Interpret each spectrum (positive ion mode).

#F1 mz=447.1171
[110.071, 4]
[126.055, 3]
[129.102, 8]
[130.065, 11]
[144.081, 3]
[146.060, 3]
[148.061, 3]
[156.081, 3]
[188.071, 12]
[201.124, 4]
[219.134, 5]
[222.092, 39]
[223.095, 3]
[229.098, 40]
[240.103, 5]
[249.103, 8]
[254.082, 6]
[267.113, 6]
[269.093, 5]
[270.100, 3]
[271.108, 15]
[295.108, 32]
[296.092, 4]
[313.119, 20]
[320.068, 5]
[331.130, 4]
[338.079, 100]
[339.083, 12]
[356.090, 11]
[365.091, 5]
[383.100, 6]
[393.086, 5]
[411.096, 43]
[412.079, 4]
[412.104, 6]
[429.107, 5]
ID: Losses from the precursor: 2 H2O to 411.096. Small ions: 130.065 C9H8N+, 129.102 C6H13N2O+. Tentative formulas, best first: C18H24ClN2O9+ (100% of fragment height). It comes off at 43 s.

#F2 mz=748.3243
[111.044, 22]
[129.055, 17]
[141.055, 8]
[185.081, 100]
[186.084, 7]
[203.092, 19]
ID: Ion formula probably C30H54NO20+. It comes off at 162 s.
Peaks:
  111.044: C6H7O2+
  129.055: C6H9O3+
  141.055: C7H9O3+
  185.081: C9H13O4+
  203.092: C9H15O5+

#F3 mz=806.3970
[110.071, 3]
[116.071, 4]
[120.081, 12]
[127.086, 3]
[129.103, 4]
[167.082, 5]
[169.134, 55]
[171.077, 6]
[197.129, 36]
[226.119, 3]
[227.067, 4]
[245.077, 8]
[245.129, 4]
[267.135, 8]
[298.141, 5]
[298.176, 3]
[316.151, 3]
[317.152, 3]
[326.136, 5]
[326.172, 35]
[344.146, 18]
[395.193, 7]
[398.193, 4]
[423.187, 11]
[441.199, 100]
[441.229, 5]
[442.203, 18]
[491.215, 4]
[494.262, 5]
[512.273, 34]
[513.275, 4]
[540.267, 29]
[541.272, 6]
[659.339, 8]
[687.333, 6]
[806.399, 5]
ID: Small ions: 171.077 C7H11N2O3+, 169.134 C9H17N2O+, 120.081 C8H10N+. It comes off at 176 s.

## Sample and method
Source: Rhodococcus sp. OK269
Mass spectrometer: Q Exactive
Medium: R2A
Method: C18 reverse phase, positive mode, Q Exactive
Strain: Rhodococcus sp. OK269
Extract: methanol-water (1:1)
Material: culture supernatant
Data set: Populus trees 153 microbial isolates
Keywords: Populus tree, Plant-microbiome
